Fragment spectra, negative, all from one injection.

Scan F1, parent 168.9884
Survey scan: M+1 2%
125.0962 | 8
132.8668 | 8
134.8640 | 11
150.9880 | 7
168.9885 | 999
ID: Likely inorganic or metal-containing ion. Estimated probability 0.80. tR 2.5 min. Energy setting: 30.

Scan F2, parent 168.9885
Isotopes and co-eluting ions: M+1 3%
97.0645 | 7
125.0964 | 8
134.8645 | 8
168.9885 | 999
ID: Likely inorganic or metal-containing ion. A better scan would help confirm this. Estimated probability 0.78. tR 2.7 min. Energy setting: 30.

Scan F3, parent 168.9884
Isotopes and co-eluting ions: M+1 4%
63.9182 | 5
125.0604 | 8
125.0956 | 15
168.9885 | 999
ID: Likely inorganic or metal-containing ion. A better scan would help confirm this. Estimated probability 0.78. tR 3.1 min. Energy setting: 30.

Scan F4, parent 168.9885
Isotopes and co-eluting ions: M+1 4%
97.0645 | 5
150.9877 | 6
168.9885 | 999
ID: Likely inorganic or metal-containing ion. A better scan would help confirm this. Estimated probability 0.78. tR 2.6 min. Energy setting: 30.

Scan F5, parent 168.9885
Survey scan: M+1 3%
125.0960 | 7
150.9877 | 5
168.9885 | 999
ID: Likely inorganic or metal-containing ion. A better scan would help confirm this. Estimated probability 0.78. tR 1.3 min. Energy setting: 30.

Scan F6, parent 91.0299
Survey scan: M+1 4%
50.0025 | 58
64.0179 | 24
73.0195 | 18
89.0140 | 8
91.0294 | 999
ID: Fragments: 64.0179 C4H2N-, 50.0025 C3N-. Tentative composition C5H3N2-. Estimated probability 0.61. tR 3.2 min. Energy setting: 30.
Chance of each structure for C5H4N2 [M-H]-: 0.36 Pyrrole-2-carbonitrile, N#Cc1ccc[nH]1; 0.07 1H-pyrrole-3-carbonitrile, N#Cc1cc[nH]c1; 0.04 pent-2-enedinitrile, N#CC=CCC#N; 0.53 none of these

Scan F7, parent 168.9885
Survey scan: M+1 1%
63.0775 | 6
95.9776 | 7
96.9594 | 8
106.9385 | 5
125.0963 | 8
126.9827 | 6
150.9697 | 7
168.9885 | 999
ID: Likely inorganic or metal-containing ion. A better scan would help confirm this. Estimated probability 0.78. tR 3.0 min. Energy setting: 30.

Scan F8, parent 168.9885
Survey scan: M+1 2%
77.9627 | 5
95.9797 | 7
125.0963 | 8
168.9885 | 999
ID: Likely inorganic or metal-containing ion. A better scan would help confirm this. Estimated probability 0.78. tR 2.8 min. Energy setting: 30.

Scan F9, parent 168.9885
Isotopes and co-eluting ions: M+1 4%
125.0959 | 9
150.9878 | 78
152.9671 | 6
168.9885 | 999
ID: Likely inorganic or metal-containing ion. A better scan would help confirm this. Estimated probability 0.78. tR 1.6 min. Energy setting: 30.

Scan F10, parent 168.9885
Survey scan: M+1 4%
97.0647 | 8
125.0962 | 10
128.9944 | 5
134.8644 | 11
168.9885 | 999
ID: Likely inorganic or metal-containing ion. A better scan would help confirm this. Estimated probability 0.78. tR 0.9 min. Energy setting: 30.

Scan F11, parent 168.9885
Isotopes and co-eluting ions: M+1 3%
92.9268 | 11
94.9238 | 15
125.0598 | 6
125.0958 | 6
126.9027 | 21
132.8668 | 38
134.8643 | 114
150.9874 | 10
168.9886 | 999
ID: Likely inorganic or metal-containing ion. Estimated probability 0.80. tR 2.2 min. Energy setting: 30.

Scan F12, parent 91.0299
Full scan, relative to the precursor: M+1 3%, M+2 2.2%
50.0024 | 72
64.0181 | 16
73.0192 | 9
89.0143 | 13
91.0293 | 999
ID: Assigned ions: 64.0181 C4H2N-, 50.0024 C3N-. Tentative composition C5H3N2-. Estimated probability 0.59. tR 2.8 min. Energy setting: 30.
Chance of each structure for C5H4N2 [M-H]-: 0.32 Pyrrole-2-carbonitrile, N#Cc1ccc[nH]1; 0.05 pent-2-enedinitrile, N#CC=CCC#N; 0.04 1H-pyrrole-3-carbonitrile, N#Cc1cc[nH]c1; 0.59 none of these

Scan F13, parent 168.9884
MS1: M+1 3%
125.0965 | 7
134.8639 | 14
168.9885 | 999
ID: Likely inorganic or metal-containing ion. A better scan would help confirm this. Estimated probability 0.78. tR 1.1 min. Energy setting: 30.

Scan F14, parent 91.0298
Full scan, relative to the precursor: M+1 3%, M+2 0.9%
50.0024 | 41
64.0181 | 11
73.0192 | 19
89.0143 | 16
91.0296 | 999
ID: Assigned ions: 64.0181 C4H2N-, 50.0024 C3N-. Tentative composition C5H3N2-. Estimated probability 0.61. tR 3.1 min. Energy setting: 30.
Chance of each structure for C5H4N2 [M-H]-: 0.36 Pyrrole-2-carbonitrile, N#Cc1ccc[nH]1; 0.07 1H-pyrrole-3-carbonitrile, N#Cc1cc[nH]c1; 0.04 pent-2-enedinitrile, N#CC=CCC#N; 0.53 none of these

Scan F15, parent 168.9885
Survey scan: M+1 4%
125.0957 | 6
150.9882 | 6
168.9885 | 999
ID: Likely inorganic or metal-containing ion. A better scan would help confirm this. Estimated probability 0.78. tR 1.4 min. Energy setting: 30.

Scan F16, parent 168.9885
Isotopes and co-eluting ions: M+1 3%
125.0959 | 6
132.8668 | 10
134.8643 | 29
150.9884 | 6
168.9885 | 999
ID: Likely inorganic or metal-containing ion. Estimated probability 0.80. tR 2.3 min. Energy setting: 30.

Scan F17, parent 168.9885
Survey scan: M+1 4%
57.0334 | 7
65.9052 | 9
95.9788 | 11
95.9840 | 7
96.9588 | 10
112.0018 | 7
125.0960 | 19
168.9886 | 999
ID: Likely inorganic or metal-containing ion. A better scan would help confirm this. Estimated probability 0.78. tR 3.2 min. Energy setting: 30.

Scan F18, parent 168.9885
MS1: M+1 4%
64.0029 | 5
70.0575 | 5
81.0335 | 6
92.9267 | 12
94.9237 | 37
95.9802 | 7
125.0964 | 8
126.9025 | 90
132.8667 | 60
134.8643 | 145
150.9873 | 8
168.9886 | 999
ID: Likely inorganic or metal-containing ion. Estimated probability 0.80. tR 2.1 min. Energy setting: 30.

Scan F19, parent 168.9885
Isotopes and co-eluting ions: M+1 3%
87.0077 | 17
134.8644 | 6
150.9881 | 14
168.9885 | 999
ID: Likely inorganic or metal-containing ion. Estimated probability 0.80. tR 1.7 min. Energy setting: 30.

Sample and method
Sample origin: Homo sapiens
Mass spectrometer: Thermo Q Exactive Plus Orbitrap
Material: cell culture medium
Method: HILIC amide, negative mode, 1,2-13C-glucose labelling
Time: end of labelling (14.5 h)
Genotype: wild type
Strain: H441
Treatment: vehicle (DMSO)
Dataset: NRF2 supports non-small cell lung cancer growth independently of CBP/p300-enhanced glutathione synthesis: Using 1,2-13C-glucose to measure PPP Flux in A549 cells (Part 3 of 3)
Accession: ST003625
